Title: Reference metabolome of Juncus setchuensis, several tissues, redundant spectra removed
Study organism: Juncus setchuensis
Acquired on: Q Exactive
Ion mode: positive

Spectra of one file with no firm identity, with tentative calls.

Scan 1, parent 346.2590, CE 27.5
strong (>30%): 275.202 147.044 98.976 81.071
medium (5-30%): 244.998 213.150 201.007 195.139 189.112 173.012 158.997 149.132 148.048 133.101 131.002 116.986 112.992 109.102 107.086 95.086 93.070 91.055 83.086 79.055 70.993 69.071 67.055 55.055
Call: Tentative composition C18H36NO5+.
Assigned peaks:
- m/z 55.055 C4H7+
- m/z 67.055 C5H7+
- m/z 69.071 C5H9+
- m/z 79.055 C6H7+
- m/z 81.071 C6H9+
- m/z 83.086 C6H11+
- m/z 91.055 C7H7+
- m/z 93.070 C7H9+
- m/z 95.086 C7H11+
- m/z 107.086 C8H11+
- m/z 109.102 C8H13+
- m/z 133.101 C10H13+
- m/z 147.044 C9H7O2+
- m/z 149.132 C11H17+
- m/z 189.112 C9H17O4+
- m/z 275.202 C18H27O2+ (loss of H9NO3)

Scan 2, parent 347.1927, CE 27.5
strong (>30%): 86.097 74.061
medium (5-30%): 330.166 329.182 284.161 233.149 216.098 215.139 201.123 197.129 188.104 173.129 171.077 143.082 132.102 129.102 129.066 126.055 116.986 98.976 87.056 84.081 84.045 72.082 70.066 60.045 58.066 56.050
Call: Tentatively Ser-Gln-Ile, CCC(C)C(NC(=O)C(CCC(N)=O)NC(=O)C(N)CO)C(=O)O or a related isomer (C14H26N4O6, [M+H]+). Likely class: Carboxylic acids and derivatives.
Chance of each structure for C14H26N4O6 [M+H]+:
- Ser-Gln-Ile, CCC(C)C(NC(=O)C(CCC(N)=O)NC(=O)C(N)CO)C(=O)O, p=0.13
- Ser-Gln-Leu, CC(C)CC(NC(=O)C(CCC(N)=O)NC(=O)C(N)CO)C(=O)O, p=0.10
- other, p=0.77
Assigned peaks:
- m/z 56.050 C3H6N+
- m/z 58.066 C3H8N+
- m/z 60.045 C2H6NO+
- m/z 70.066 C4H8N+
- m/z 72.082 C4H10N+
- m/z 74.061 C3H8NO+
- m/z 84.045 C4H6NO+
- m/z 84.081 C5H10N+
- m/z 86.097 C5H12N+
- m/z 87.056 C3H7N2O+
- m/z 126.055 C6H8NO2+
- m/z 129.066 C5H9N2O2+
- m/z 129.102 C6H13N2O+
- m/z 132.102 C6H14NO2+
- m/z 143.082 C6H11N2O2+
- m/z 171.077 C7H11N2O3+
- m/z 173.129 C8H17N2O2+
- m/z 188.104 C7H14N3O3+
- m/z 197.129 C10H17N2O2+
- m/z 201.123 C9H17N2O3+
- m/z 215.139 C10H19N2O3+
- m/z 216.098 C8H14N3O4+
- m/z 233.149 C10H21N2O4+
- m/z 284.161 C13H22N3O4+ (loss of CH5NO2)
- m/z 329.182 C14H25N4O5+ (loss of H2O)
- m/z 330.166 C14H24N3O6+ (loss of NH3)

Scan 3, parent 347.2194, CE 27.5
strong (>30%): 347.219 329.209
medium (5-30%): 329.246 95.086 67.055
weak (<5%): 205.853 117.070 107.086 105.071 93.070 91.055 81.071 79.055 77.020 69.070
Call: Tentative composition C19H32NaO4+.
Assigned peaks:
- m/z 67.055 C5H7+
- m/z 69.070 C5H9+
- m/z 79.055 C6H7+
- m/z 81.071 C6H9+
- m/z 91.055 C7H7+
- m/z 93.070 C7H9+
- m/z 95.086 C7H11+
- m/z 105.071 C8H9+
- m/z 107.086 C8H11+
- m/z 329.209 C19H30NaO3+ (loss of H2O)
- m/z 347.219 C19H32NaO4+ (precursor)

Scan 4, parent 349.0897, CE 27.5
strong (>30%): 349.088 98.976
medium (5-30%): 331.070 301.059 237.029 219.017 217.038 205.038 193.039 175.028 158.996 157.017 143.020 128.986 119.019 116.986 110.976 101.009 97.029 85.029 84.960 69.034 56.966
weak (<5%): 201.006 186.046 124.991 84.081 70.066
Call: Low-mass fragments fit 97.029 C5H5O2+, 85.029 C4H5O2+, 84.081 C5H10N+. No confident formula. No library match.

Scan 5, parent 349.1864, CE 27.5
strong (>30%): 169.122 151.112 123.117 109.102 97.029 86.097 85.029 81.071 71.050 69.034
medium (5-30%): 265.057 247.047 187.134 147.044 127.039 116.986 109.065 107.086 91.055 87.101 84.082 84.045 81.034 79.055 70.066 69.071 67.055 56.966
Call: Neutral losses: C6H10O5 to 187.134, C6H12O6 to 169.122. Low-mass fragments fit 169.122 C10H17O2+, 151.112 C10H15O+, 127.039 C6H7O3+, 123.117 C9H15+, 109.102 C8H13+, 109.065 C7H9O+, 97.029 C5H5O2+, 85.029 C4H5O2+, 84.045 C4H6NO+, 69.071 C5H9+. No confident formula. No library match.

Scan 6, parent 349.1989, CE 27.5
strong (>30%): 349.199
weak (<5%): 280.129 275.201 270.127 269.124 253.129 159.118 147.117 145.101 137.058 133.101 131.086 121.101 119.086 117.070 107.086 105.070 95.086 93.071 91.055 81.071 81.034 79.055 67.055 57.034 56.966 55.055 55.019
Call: Likely formula C18H30O5 ([M+Na]+, ion C18H30NaO5+).
Assigned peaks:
- m/z 55.019 C3H3O+
- m/z 55.055 C4H7+
- m/z 57.034 C3H5O+
- m/z 67.055 C5H7+
- m/z 79.055 C6H7+
- m/z 81.034 C5H5O+
- m/z 81.071 C6H9+
- m/z 91.055 C7H7+
- m/z 93.071 C7H9+
- m/z 95.086 C7H11+
- m/z 105.070 C8H9+
- m/z 107.086 C8H11+
- m/z 117.070 C9H9+
- m/z 119.086 C9H11+
- m/z 121.101 C9H13+
- m/z 131.086 C10H11+
- m/z 133.101 C10H13+
- m/z 137.058 C6H10NaO2+
- m/z 145.101 C11H13+
- m/z 147.117 C11H15+
- m/z 159.118 C12H15+
- m/z 275.201 C18H27O2+ (loss of H3NaO3)
- m/z 349.199 C18H30NaO5+ (precursor)

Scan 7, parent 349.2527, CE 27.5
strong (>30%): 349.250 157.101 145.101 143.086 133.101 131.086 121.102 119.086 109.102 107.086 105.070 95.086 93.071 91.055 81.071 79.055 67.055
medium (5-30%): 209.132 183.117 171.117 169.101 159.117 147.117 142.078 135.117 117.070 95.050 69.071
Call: Ranked ion formulas (unconfirmed): C25H33O+ 0.77. If C25H33O+: fragment formulas: 209.132 C16H17+, 183.117 C14H15+, 171.117 C13H15+, 169.101 C13H13+, 159.117 C12H15+, 157.101 C12H13+, 147.117 C11H15+, 145.101 C11H13+, 143.086 C11H11+, 135.117 C10H15+, 133.101 C10H13+, 131.086 C10H11+, 121.102 C9H13+, 119.086 C9H11+, 117.070 C9H9+, 109.102 C8H13+, 107.086 C8H11+, 105.070 C8H9+, 95.086 C7H11+, 95.050 C6H7O+, 93.071 C7H9+, 91.055 C7H7+, 81.071 C6H9+, 79.055 C6H7+, 69.071 C5H9+, 67.055 C5H7+. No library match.

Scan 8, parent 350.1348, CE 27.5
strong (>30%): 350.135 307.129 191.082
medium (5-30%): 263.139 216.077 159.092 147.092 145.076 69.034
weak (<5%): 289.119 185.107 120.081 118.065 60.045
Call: Likely formula C16H19N3O6 ([M+H]+, ion C16H20N3O6+).
Assigned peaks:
- m/z 60.045 C2H6NO+
- m/z 69.034 C4H5O+
- m/z 118.065 C8H8N+
- m/z 120.081 C8H10N+
- m/z 145.076 C9H9N2+
- m/z 147.092 C9H11N2+
- m/z 159.092 C10H11N2+
- m/z 185.107 C12H13N2+
- m/z 191.082 C10H11N2O2+
- m/z 216.077 C11H10N3O2+
- m/z 263.139 C14H19N2O3+ (loss of C2HNO3)
- m/z 307.129 C15H19N2O5+ (loss of HNCO)
- m/z 350.135 C16H20N3O6+ (precursor)

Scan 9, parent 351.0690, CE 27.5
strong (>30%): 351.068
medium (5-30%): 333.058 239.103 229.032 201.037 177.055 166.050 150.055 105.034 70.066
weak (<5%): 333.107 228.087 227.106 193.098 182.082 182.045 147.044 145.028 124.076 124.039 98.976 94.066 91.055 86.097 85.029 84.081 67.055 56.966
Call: Neutral losses: H2O to 333.058. Low-mass fragments fit 166.050 C8H8NO3+, 150.055 C8H8NO2+, 124.076 C7H10NO+, 124.039 C6H6NO2+, 94.066 C6H8N+, 91.055 C7H7+, 86.097 C5H12N+, 85.029 C4H5O2+, 84.081 C5H10N+. Ranked ion formulas (unconfirmed): C12H19N2O6S2+ 0.10. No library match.

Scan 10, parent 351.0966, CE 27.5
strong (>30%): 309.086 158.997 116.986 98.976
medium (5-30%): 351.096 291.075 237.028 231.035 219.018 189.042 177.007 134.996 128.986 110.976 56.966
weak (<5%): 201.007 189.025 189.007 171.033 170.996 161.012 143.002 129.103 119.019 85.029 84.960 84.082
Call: Reads as calcium adduct ion (CaC12H23O9+).

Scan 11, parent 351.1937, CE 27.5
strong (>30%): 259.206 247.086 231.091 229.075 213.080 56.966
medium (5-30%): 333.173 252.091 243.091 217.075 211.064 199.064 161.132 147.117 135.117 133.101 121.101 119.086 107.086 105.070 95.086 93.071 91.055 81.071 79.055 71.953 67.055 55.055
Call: Low-mass fragments fit 147.117 C11H15+, 135.117 C10H15+, 133.101 C10H13+, 121.101 C9H13+, 119.086 C9H11+, 107.086 C8H11+, 105.070 C8H9+, 95.086 C7H11+, 93.071 C7H9+, 91.055 C7H7+. No confident formula. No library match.

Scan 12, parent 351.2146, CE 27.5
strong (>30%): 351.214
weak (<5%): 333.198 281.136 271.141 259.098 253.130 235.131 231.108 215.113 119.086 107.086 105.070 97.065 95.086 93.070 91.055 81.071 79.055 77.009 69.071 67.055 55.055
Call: Tentative composition C18H32NaO5+. This spectrum alone may not be enough to confirm it.
Assigned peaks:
- m/z 55.055 C4H7+
- m/z 67.055 C5H7+
- m/z 69.071 C5H9+
- m/z 79.055 C6H7+
- m/z 81.071 C6H9+
- m/z 91.055 C7H7+
- m/z 93.070 C7H9+
- m/z 95.086 C7H11+
- m/z 97.065 C6H9O+
- m/z 105.070 C8H9+
- m/z 107.086 C8H11+
- m/z 119.086 C9H11+
- m/z 235.131 C12H20NaO3+
- m/z 281.136 C13H22NaO5+ (loss of C5H10)
- m/z 351.214 C18H32NaO5+ (precursor)

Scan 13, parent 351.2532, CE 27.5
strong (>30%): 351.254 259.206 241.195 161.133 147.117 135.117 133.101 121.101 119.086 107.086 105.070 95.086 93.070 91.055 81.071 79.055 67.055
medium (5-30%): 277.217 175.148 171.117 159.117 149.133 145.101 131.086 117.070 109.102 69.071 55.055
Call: Likely formula C21H34O4 ([M+H]+, ion C21H35O4+).
Assigned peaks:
- m/z 55.055 C4H7+
- m/z 67.055 C5H7+
- m/z 69.071 C5H9+
- m/z 79.055 C6H7+
- m/z 81.071 C6H9+
- m/z 91.055 C7H7+
- m/z 93.070 C7H9+
- m/z 95.086 C7H11+
- m/z 105.070 C8H9+
- m/z 107.086 C8H11+
- m/z 109.102 C8H13+
- m/z 117.070 C9H9+
- m/z 119.086 C9H11+
- m/z 121.101 C9H13+
- m/z 131.086 C10H11+
- m/z 133.101 C10H13+
- m/z 135.117 C10H15+
- m/z 145.101 C11H13+
- m/z 147.117 C11H15+
- m/z 149.133 C11H17+
- m/z 159.117 C12H15+
- m/z 161.133 C12H17+
- m/z 171.117 C13H15+
- m/z 175.148 C13H19+
- m/z 241.195 C18H25+
- m/z 259.206 C18H27O+ (loss of C3H8O3)
- m/z 277.217 C18H29O2+ (loss of C3H6O2)
- m/z 351.254 C21H35O4+ (precursor)

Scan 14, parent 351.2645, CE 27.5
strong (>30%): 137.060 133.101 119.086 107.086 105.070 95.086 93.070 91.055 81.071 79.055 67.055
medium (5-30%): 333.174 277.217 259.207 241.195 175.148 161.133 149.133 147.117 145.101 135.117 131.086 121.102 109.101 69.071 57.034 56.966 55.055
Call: Low-mass fragments fit 161.133 C12H17+, 149.133 C11H17+, 147.117 C11H15+, 145.101 C11H13+, 137.060 C8H9O2+, 135.117 C10H15+, 133.101 C10H13+, 131.086 C10H11+, 121.102 C9H13+, 119.086 C9H11+, 109.101 C8H13+, 107.086 C8H11+, 105.070 C8H9+, 95.086 C7H11+, 93.070 C7H9+, 91.055 C7H7+. No confident formula. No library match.

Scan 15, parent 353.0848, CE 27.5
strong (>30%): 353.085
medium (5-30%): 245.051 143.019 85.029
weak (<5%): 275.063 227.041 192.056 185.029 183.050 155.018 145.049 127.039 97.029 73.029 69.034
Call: Low-mass fragments fit 127.039 C6H7O3+, 97.029 C5H5O2+. No confident formula. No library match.

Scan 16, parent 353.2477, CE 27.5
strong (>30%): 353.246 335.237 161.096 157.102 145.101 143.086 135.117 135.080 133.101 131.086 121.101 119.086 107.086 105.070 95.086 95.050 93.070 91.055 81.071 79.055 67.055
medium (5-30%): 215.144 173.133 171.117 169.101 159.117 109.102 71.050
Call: Neutral losses: H2O to 335.237. Low-mass fragments fit 173.133 C13H17+, 171.117 C13H15+, 169.101 C13H13+, 159.117 C12H15+, 157.102 C12H13+, 145.101 C11H13+, 143.086 C11H11+, 135.080 C9H11O+, 133.101 C10H13+, 131.086 C10H11+, 121.101 C9H13+, 119.086 C9H11+, 109.102 C8H13+, 107.086 C8H11+, 105.070 C8H9+, 95.086 C7H11+, 95.050 C6H7O+, 93.070 C7H9+, 91.055 C7H7+. No confident formula. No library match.

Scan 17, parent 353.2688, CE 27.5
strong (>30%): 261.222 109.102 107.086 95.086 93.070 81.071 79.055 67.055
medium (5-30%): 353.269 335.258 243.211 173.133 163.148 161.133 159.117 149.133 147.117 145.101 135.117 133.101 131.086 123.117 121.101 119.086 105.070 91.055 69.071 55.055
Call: Tentatively the lipid MG 18:3 (C21H36O4, [M+H]+).
Assigned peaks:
- m/z 55.055 C4H7+
- m/z 67.055 C5H7+
- m/z 69.071 C5H9+
- m/z 79.055 C6H7+
- m/z 81.071 C6H9+
- m/z 91.055 C7H7+
- m/z 93.070 C7H9+
- m/z 95.086 C7H11+
- m/z 105.070 C8H9+
- m/z 107.086 C8H11+
- m/z 109.102 C8H13+
- m/z 119.086 C9H11+
- m/z 121.101 C9H13+
- m/z 123.117 C9H15+
- m/z 131.086 C10H11+
- m/z 133.101 C10H13+
- m/z 135.117 C10H15+
- m/z 145.101 C11H13+
- m/z 147.117 C11H15+
- m/z 149.133 C11H17+
- m/z 159.117 C12H15+
- m/z 161.133 C12H17+
- m/z 163.148 C12H19+
- m/z 173.133 C13H17+
- m/z 243.211 C18H27+
- m/z 261.222 C18H29O+ (loss of C3H8O3)
- m/z 353.269 C21H37O4+ (precursor)

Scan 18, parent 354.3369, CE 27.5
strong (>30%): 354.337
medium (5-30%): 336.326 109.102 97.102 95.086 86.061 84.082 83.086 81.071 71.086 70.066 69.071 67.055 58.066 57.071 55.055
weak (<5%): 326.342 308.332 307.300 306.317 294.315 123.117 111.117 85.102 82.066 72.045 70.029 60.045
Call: Likely formula C22H43NO2 ([M+H]+, ion C22H44NO2+).
Assigned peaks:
- m/z 55.055 C4H7+
- m/z 57.071 C4H9+
- m/z 58.066 C3H8N+
- m/z 60.045 C2H6NO+
- m/z 67.055 C5H7+
- m/z 69.071 C5H9+
- m/z 70.029 C3H4NO+
- m/z 70.066 C4H8N+
- m/z 71.086 C5H11+
- m/z 72.045 C3H6NO+
- m/z 81.071 C6H9+
- m/z 82.066 C5H8N+
- m/z 83.086 C6H11+
- m/z 84.082 C5H10N+
- m/z 85.102 C6H13+
- m/z 86.061 C4H8NO+
- m/z 95.086 C7H11+
- m/z 97.102 C7H13+
- m/z 109.102 C8H13+
- m/z 111.117 C8H15+
- m/z 123.117 C9H15+
- m/z 294.315 C20H40N+ (loss of C2H4O2)
- m/z 306.317 C21H40N+ (loss of CH4O2)
- m/z 307.300 C21H39O+ (loss of CH5NO)
- m/z 308.332 C21H42N+ (loss of CH2O2)
- m/z 326.342 C21H44NO+ (loss of CO)
- m/z 336.326 C22H42NO+ (loss of H2O)
- m/z 354.337 C22H44NO2+ (precursor)

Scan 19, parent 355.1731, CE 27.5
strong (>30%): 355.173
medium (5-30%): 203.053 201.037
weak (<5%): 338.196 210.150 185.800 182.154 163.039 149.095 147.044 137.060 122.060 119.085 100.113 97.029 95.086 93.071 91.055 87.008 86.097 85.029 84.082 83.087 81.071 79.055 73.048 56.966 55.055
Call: Likely formula C16H28O7 ([M+Na]+, ion C16H28NaO7+).
Chance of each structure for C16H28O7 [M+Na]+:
- CC12CCC(O)(CC1OC1OC(CO)C(O)C(O)C1O)C2(C)C, p=0.04
- CC(C)=CCCC(C)=CC(O)OC1OC(CO)C(O)C(O)C1O, p=0.03
- C=CC(C)(CCC=C(C)CO)OC1OC(CO)C(O)C(O)C1O, p=0.03
- other, p=0.90
Assigned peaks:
- m/z 55.055 C4H7+
- m/z 79.055 C6H7+
- m/z 81.071 C6H9+
- m/z 83.087 C6H11+
- m/z 85.029 C4H5O2+
- m/z 87.008 C3H3O3+
- m/z 91.055 C7H7+
- m/z 93.071 C7H9+
- m/z 95.086 C7H11+
- m/z 97.029 C5H5O2+
- m/z 119.085 C9H11+
- m/z 137.060 C8H9O2+
- m/z 147.044 C9H7O2+
- m/z 163.039 C9H7O3+
- m/z 201.037 C6H10NaO6+
- m/z 203.053 C6H12NaO6+
- m/z 355.173 C16H28NaO7+ (precursor)
